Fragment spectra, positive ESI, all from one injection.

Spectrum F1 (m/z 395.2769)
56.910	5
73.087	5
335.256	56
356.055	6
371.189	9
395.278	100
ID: Tentative composition C21H40NaO5+. Estimated probability 0.59. Retention 7.1 min.
Fragment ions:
335.256 C19H36NaO3+ (loss of C2H4O2)
395.278 C21H40NaO5+ (precursor)

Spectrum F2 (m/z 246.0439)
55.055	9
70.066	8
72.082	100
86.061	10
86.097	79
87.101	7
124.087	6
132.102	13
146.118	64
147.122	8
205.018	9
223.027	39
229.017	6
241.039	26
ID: Small ions: 86.061 C4H8NO+, 72.082 C4H10N+, 70.066 C4H8N+. Retention 2.7 min.

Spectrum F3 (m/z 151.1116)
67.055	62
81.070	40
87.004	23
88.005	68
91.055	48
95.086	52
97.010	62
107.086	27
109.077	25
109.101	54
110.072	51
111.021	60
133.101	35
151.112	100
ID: The ion is C10H15O+. Retention 8.1 min.

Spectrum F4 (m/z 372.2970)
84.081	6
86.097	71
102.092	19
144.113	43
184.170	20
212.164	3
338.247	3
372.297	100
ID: Tentative formulas, best first: C18H38N5O3+ (87% of fragment height). Top candidate: [M+H]+ of C18H37N5O3. Under C18H38N5O3+: fragment formulas: 212.164 C12H22NO2+, 184.170 C11H22NO+, 144.113 C6H14N3O+, 102.092 C5H12NO+, 86.097 C5H12N+, 84.081 C5H10N+. Retention 3.3 min.

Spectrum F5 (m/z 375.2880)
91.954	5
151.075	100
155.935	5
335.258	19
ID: Tentative formulas, best first: C24H39O3+ (48% of fragment height). Retention 7.5 min.

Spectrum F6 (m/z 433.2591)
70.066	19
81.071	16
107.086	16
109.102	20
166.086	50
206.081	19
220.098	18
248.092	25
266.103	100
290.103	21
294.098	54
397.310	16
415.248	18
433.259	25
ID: Small ions: 109.102 C8H13+, 107.086 C8H11+, 81.071 C6H9+, 70.066 C4H8N+. Retention 3.9 min.

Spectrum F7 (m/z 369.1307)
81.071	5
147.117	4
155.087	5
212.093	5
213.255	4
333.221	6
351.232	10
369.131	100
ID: Tentative composition C19H22NaO6+. Retention 3.5 min.

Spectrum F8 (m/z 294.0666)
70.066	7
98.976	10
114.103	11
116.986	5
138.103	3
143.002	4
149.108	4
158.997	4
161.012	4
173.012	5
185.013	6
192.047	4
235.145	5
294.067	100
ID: No confident match or formula. Retention 0.3 min.

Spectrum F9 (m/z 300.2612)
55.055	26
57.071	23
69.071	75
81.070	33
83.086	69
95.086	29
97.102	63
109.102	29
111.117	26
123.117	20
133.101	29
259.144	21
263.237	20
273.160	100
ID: Tentative composition C18H35O3+. What was isolated is the M+1 isotope of that ion. Estimated probability 0.62. Retention 6.5 min.

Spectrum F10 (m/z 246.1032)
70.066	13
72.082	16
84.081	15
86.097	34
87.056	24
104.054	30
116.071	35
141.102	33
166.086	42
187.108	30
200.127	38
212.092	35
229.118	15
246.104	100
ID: Small ions: 141.102 C7H13N2O+, 87.056 C3H7N2O+. Retention 0.6 min.

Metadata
Species: Rattus norvegicus
Instrument: Q Exactive
Preparation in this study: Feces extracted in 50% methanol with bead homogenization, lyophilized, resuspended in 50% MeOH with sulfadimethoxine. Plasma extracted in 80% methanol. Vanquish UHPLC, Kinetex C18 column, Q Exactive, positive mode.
Strain: Sprague Dawley
Method: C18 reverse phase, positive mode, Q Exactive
Extract: methanol-water methanol-water (1:1)
Treatment: prebiotic diet (GOS and polydextrose)
Latitude and longitude as deposited: 42.06 N, 87.67 W
Time: time point 3
Material: feces
Sleep: ad libitum
Dataset: ONR Primary - Stool and Plasma
